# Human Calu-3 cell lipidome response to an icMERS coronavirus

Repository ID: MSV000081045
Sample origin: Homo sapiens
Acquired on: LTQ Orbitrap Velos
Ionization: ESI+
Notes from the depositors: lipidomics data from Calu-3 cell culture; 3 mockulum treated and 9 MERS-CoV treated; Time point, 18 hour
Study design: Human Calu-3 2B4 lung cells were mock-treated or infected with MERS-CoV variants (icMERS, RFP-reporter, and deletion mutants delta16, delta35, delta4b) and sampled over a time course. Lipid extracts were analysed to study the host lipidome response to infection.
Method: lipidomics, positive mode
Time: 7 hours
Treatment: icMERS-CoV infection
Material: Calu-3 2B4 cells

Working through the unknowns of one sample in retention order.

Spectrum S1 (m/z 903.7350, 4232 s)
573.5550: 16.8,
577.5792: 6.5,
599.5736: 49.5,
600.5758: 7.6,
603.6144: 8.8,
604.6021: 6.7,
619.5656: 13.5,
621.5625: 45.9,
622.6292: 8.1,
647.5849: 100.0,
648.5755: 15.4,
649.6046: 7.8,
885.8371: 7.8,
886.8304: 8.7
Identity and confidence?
Tentative composition C57H100NaO6+. This scan alone may not settle the call.

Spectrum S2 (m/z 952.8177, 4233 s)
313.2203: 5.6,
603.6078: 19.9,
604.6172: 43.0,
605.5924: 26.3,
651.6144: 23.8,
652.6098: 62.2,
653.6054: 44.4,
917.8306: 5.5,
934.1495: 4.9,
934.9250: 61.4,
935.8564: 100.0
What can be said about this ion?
Tentative composition C61H108NO6+. What was isolated is the M+2 isotope of that ion.

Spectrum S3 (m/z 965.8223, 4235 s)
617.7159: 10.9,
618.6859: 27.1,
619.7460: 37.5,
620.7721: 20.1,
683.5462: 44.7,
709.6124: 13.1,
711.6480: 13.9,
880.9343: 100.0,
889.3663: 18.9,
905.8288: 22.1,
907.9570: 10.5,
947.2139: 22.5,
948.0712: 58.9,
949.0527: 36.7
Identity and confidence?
Tentative composition C61H109N2O6+. This ion alone may not settle the call.

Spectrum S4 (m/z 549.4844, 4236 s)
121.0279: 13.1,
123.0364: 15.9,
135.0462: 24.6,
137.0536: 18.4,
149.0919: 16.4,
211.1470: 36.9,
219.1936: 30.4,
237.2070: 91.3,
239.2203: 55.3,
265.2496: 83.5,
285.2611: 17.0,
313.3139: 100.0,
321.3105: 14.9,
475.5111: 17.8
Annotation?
Composition C35H65O4+; not identified further. This scan alone may not settle the call. Much of the strong signal is not assigned to this ion.

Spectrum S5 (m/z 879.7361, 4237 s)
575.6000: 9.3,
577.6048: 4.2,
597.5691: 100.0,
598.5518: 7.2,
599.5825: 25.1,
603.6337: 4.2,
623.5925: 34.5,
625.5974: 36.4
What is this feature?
Composition C55H100NaO6+; not identified further. This scan alone may not settle the call.

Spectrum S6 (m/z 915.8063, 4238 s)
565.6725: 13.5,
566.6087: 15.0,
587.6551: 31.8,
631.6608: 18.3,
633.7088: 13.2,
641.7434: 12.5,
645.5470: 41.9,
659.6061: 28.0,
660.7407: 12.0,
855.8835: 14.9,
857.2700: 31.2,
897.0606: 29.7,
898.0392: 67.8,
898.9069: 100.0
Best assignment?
Tentative composition C57H107N2O6+. This ion alone may not settle the call.

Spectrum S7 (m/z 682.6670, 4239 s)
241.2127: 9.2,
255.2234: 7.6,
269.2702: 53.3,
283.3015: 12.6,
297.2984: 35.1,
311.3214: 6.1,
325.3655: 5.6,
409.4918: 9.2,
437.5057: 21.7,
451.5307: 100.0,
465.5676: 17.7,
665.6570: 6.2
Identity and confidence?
Tentative composition C43H88NO4+.

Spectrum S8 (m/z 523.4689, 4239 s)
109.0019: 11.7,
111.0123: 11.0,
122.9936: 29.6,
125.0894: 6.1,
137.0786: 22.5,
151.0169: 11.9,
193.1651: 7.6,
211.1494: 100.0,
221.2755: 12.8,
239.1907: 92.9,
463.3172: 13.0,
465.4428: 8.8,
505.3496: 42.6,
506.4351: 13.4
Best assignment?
Composition C33H63O4+; not identified further. This scan alone may not settle the call.

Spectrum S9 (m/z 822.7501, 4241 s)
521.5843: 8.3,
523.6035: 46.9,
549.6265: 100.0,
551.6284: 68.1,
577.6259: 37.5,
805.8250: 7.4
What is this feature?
Tentative composition C51H100NO6+. This scan alone may not settle the call.

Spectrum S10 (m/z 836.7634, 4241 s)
537.5454: 100.0,
549.5667: 44.5,
551.5266: 5.0,
563.5739: 84.7 C38H75O2+,
565.5466: 24.6,
577.5601: 66.3,
591.5643: 30.2,
819.7409: 13.8 C52H99O6+ (loss of NH3)
What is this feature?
Composition C52H102NO6+; not identified further. Likely class: Glycerolipids. This scan alone may not settle the call. Estimated probability 0.98.

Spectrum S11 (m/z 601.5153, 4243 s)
93.0696: 27.3 C7H9+,
95.0853: 100.0 C7H11+,
97.1009: 27.5 C7H13+,
107.0854: 25.2 C8H11+,
109.1010: 62.1 C8H13+,
121.1011: 45.2 C9H13+,
123.1167: 31.2 C9H15+,
133.1012: 15.0 C10H13+,
135.1168: 38.1 C10H15+,
137.1325: 15.5 C10H17+,
149.1325: 20.6 C11H17+,
163.1482: 12.5 C12H19+,
263.2368: 14.2 C18H31O+,
601.5192: 31.2 precursor
Identity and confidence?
C39H69O4+; most likely C39H70O5 as [M+H-H2O]+. No structure assigned. Estimated probability 0.85.

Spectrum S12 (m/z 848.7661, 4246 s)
523.6287: 4.9,
547.6339: 11.3,
549.6346: 76.3 C39H81+,
551.6268: 61.4,
575.6479: 100.0 C41H83+,
577.6320: 73.4,
603.6679: 14.4,
831.8203: 13.3
Annotation?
Tentative composition C53H102NO6+.

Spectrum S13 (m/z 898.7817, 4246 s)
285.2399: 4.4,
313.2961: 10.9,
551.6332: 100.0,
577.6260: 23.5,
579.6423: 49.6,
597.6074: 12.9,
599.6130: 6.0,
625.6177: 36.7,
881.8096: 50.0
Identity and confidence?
Composition C57H104NO6+; not identified further.

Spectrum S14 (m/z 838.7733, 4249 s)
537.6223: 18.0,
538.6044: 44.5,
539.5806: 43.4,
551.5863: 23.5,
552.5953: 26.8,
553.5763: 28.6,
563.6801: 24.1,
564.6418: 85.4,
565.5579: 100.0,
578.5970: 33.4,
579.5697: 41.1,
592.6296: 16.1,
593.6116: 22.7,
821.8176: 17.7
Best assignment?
Tentative composition C52H102NO6+. What was isolated is the M+2 isotope of that ion.

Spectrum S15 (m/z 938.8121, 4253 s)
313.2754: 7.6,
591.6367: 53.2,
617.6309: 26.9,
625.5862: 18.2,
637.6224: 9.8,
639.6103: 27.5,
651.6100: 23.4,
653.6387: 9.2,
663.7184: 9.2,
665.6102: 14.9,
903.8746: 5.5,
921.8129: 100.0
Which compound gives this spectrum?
Tentative composition C60H108NO6+.
